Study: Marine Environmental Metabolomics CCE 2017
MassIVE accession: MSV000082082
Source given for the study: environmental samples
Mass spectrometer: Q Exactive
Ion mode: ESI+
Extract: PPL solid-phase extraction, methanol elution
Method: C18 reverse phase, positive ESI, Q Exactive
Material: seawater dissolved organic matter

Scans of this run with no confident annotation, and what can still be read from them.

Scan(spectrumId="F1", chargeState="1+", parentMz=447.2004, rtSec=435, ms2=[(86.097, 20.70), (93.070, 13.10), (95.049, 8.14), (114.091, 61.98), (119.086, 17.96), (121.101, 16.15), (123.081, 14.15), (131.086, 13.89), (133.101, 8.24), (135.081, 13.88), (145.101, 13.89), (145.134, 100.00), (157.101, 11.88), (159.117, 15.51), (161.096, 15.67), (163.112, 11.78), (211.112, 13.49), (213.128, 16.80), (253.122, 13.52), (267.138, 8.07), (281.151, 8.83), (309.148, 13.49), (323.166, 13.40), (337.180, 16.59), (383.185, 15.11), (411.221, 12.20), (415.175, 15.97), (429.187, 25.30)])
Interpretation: Fragments with one fitting formula: 163.112 C11H15O+, 159.117 C12H15+, 145.134 C7H17N2O+, 135.081 C9H11O+, 133.101 C10H13+, 131.086 C10H11+, 123.081 C8H11O+, 121.101 C9H13+, 119.086 C9H11+, 114.091 C6H12NO+, 95.049 C6H7O+, 93.070 C7H9+, 86.097 C5H12N+. Possible markers: 86.097 (leucine or isoleucine immonium). No confident formula. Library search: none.

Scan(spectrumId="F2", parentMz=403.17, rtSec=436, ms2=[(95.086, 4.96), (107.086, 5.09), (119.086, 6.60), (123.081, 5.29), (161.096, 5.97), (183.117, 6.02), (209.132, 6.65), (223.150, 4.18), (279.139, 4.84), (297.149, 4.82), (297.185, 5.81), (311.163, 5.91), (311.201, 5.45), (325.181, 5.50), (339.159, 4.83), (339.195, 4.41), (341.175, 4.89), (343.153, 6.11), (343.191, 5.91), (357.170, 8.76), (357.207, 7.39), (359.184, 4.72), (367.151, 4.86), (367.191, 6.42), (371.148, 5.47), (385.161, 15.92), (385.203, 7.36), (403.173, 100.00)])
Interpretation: Reads as calcium adduct ion (CaC17H33NO5S+). Estimated probability 0.62.

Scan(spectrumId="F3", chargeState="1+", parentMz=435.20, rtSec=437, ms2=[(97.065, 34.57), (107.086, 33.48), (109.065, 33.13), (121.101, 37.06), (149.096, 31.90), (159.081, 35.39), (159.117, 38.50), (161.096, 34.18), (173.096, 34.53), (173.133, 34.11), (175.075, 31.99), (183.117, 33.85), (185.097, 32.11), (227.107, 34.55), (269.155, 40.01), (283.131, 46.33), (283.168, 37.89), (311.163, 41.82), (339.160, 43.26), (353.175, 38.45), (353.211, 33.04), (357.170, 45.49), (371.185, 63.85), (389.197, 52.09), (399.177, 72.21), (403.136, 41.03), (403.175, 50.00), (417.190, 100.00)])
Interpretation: Fragments with one fitting formula: 173.133 C13H17+, 159.117 C12H15+, 149.096 C10H13O+, 121.101 C9H13+, 109.065 C7H9O+, 107.086 C8H11+, 97.065 C6H9O+. No confident formula. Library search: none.

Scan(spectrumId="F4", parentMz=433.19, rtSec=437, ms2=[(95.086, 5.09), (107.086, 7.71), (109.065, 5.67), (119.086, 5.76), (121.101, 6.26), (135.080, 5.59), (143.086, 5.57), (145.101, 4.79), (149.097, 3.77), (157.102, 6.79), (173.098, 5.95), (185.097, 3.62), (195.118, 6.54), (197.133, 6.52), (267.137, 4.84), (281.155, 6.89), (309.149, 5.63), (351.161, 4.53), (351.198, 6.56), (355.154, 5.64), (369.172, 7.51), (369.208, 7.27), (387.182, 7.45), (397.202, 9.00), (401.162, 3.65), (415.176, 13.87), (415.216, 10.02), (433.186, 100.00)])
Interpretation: Fragments with one fitting formula: 149.097 C10H13O+, 143.086 C11H11+, 135.080 C9H11O+, 121.101 C9H13+, 119.086 C9H11+, 109.065 C7H9O+, 107.086 C8H11+, 95.086 C7H11+. No confident formula. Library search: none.

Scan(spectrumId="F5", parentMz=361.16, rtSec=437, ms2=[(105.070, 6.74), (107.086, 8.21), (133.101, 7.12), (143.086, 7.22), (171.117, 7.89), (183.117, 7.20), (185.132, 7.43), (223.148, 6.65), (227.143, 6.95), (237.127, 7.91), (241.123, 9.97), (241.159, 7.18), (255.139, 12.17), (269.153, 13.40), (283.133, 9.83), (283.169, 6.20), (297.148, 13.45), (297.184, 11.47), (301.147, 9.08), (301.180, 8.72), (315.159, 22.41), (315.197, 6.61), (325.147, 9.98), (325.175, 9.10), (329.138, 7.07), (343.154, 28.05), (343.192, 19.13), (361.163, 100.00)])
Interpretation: Reads as calcium adduct ion (CaC15H31NO4S+). Estimated probability 0.52.

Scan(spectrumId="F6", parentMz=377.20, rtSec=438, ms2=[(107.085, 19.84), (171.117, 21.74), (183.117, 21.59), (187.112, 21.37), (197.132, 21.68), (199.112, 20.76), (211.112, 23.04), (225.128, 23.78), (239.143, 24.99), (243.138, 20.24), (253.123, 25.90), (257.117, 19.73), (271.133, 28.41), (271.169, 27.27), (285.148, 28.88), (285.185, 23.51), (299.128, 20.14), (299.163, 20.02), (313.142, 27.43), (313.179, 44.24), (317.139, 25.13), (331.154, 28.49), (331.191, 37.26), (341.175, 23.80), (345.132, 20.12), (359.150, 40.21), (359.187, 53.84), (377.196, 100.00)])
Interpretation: Reads as calcium adduct ion (CaC17H36NO3Cl+). Estimated probability 0.52.

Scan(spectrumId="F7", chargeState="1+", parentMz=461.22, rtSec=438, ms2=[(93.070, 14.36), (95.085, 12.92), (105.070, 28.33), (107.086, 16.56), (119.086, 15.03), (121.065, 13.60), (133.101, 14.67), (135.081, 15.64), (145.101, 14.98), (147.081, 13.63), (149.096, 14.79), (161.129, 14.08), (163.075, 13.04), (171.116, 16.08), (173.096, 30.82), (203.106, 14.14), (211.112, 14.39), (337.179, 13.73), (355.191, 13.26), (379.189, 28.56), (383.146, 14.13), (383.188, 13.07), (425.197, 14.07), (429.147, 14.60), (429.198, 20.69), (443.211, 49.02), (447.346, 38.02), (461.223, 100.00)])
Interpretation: Fragments with one fitting formula: 161.129 C7H17N2O2+, 149.096 C10H13O+, 135.081 C9H11O+, 133.101 C10H13+, 121.065 C8H9O+, 119.086 C9H11+, 107.086 C8H11+, 105.070 C8H9+, 95.085 C7H11+, 93.070 C7H9+. No confident formula. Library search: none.

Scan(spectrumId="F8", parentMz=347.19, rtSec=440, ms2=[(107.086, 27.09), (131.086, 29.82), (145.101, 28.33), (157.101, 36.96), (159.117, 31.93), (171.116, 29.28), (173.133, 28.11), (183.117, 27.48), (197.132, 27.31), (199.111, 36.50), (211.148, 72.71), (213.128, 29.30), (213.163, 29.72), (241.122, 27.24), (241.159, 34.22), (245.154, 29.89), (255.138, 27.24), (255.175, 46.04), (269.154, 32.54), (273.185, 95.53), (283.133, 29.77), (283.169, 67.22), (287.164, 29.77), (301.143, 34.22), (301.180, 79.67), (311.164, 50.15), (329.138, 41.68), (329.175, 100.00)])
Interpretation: Reads as calcium adduct ion (CaC16H34NO2Cl+). Estimated probability 0.59.

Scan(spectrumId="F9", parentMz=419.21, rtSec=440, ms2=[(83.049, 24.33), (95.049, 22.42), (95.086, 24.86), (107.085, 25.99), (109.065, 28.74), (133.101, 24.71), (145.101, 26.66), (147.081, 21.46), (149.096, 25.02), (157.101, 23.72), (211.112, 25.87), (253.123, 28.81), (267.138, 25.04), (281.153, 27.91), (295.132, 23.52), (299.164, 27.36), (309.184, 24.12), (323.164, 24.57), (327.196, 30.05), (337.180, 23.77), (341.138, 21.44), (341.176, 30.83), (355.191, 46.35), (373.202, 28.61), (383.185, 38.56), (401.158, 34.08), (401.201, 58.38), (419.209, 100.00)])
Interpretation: Fragments with one fitting formula: 149.096 C10H13O+, 133.101 C10H13+, 109.065 C7H9O+, 107.085 C8H11+, 95.086 C7H11+, 95.049 C6H7O+, 83.049 C5H7O+. No confident formula. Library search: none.

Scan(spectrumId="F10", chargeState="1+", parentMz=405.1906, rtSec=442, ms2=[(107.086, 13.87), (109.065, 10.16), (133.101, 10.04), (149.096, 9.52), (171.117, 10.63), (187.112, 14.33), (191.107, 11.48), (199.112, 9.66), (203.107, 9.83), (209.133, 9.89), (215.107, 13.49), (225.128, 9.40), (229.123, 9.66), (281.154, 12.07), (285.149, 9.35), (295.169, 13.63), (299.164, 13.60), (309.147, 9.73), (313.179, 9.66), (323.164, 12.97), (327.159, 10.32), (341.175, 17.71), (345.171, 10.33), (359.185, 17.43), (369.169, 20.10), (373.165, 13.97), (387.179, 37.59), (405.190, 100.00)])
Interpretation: Fragments with one fitting formula: 171.117 C13H15+, 149.096 C10H13O+, 133.101 C10H13+, 109.065 C7H9O+, 107.086 C8H11+. No confident formula. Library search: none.

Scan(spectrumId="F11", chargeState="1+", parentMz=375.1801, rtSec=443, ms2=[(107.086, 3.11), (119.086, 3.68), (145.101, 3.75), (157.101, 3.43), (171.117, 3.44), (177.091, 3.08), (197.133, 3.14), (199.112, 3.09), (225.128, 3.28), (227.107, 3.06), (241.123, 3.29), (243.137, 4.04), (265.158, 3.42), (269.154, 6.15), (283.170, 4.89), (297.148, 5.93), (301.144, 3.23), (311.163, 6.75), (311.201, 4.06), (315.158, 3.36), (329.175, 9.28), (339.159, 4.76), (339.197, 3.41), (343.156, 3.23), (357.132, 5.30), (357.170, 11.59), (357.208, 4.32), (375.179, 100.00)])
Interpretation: Fragments with one fitting formula: 171.117 C13H15+, 119.086 C9H11+, 107.086 C8H11+. No confident formula. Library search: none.

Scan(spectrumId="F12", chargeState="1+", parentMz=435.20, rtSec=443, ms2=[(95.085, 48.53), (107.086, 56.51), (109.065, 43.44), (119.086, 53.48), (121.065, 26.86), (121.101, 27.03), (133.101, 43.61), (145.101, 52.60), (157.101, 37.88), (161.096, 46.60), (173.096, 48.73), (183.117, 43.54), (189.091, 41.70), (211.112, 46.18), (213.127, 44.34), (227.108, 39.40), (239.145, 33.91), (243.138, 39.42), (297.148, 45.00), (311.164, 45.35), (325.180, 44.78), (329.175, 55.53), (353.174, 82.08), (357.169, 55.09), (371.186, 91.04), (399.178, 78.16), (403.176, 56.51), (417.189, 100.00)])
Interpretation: Fragments with one fitting formula: 133.101 C10H13+, 121.101 C9H13+, 121.065 C8H9O+, 119.086 C9H11+, 109.065 C7H9O+, 107.086 C8H11+, 95.085 C7H11+. No confident formula. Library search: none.

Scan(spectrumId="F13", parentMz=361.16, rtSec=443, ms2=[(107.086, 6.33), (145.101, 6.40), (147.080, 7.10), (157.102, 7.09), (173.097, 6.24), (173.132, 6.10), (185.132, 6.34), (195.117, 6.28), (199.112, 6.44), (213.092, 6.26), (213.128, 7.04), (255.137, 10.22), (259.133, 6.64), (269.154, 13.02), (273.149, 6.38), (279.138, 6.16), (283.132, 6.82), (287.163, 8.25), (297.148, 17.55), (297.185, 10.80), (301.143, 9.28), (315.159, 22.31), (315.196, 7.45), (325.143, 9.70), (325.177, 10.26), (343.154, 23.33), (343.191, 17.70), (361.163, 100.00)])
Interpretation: Fragments with one fitting formula: 173.132 C13H17+, 107.086 C8H11+. No confident formula. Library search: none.

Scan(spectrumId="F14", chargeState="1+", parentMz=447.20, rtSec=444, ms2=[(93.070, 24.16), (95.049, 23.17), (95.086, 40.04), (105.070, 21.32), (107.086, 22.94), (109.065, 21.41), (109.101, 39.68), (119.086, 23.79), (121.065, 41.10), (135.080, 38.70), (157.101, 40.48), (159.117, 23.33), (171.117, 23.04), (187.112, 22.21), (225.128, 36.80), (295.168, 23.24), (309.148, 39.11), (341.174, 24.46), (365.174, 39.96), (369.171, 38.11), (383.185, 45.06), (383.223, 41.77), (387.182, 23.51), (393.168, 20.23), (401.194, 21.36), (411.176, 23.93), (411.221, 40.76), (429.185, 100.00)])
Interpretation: Fragments with one fitting formula: 171.117 C13H15+, 159.117 C12H15+, 135.080 C9H11O+, 121.065 C8H9O+, 119.086 C9H11+, 109.101 C8H13+, 109.065 C7H9O+, 107.086 C8H11+, 105.070 C8H9+, 95.086 C7H11+, 95.049 C6H7O+, 93.070 C7H9+. No confident formula. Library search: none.

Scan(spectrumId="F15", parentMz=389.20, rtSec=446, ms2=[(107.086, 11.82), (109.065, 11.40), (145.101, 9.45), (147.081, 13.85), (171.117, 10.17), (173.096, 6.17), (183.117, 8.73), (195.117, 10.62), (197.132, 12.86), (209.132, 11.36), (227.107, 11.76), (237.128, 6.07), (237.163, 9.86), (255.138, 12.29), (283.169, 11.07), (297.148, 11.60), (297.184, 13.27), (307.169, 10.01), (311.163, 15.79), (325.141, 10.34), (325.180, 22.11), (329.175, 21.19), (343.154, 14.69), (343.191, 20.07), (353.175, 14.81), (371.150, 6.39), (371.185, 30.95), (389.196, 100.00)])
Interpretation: Reads as metal adduct ion. Estimated probability 0.61.

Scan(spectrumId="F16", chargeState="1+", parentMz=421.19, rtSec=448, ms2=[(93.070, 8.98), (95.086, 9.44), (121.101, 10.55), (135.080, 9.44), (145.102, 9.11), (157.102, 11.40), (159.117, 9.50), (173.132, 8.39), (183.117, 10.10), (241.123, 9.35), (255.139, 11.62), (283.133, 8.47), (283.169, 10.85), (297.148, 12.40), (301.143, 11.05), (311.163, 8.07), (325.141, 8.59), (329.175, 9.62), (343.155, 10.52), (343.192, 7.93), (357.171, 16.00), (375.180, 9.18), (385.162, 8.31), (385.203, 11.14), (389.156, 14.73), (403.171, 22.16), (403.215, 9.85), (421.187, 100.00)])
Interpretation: Fragments with one fitting formula: 173.132 C13H17+, 159.117 C12H15+, 135.080 C9H11O+, 121.101 C9H13+, 95.086 C7H11+, 93.070 C7H9+. No confident formula. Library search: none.

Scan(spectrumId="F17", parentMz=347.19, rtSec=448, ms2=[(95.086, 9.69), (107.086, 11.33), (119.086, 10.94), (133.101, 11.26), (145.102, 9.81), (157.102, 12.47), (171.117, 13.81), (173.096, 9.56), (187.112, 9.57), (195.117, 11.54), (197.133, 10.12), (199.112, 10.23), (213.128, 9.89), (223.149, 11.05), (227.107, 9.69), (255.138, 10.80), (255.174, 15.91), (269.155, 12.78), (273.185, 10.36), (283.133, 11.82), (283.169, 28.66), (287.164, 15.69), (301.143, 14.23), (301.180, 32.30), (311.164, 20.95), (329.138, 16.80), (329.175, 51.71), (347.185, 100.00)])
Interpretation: Fragments with one fitting formula: 171.117 C13H15+, 133.101 C10H13+, 119.086 C9H11+, 107.086 C8H11+, 95.086 C7H11+. No confident formula. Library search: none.

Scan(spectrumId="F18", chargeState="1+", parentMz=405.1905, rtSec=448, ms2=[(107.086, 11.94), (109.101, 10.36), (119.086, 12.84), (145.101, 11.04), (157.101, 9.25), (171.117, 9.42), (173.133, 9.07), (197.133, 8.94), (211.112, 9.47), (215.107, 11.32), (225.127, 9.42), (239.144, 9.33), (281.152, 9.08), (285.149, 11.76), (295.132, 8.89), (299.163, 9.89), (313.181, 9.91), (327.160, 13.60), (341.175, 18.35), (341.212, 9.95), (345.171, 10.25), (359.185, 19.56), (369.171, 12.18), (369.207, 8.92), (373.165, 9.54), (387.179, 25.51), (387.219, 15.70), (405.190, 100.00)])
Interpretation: Fragments with one fitting formula: 173.133 C13H17+, 171.117 C13H15+, 119.086 C9H11+, 109.101 C8H13+, 107.086 C8H11+. No confident formula. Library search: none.

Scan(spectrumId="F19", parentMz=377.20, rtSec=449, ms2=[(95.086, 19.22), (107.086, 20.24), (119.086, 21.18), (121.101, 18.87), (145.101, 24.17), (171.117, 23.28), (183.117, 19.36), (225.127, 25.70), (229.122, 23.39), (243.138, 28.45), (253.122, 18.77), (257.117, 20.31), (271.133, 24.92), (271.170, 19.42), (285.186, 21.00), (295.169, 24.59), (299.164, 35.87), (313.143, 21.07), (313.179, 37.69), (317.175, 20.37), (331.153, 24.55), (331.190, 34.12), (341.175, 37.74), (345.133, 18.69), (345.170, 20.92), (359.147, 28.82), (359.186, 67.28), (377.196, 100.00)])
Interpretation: Reads as calcium adduct ion (CaC17H36NO3Cl+). Estimated probability 0.52.
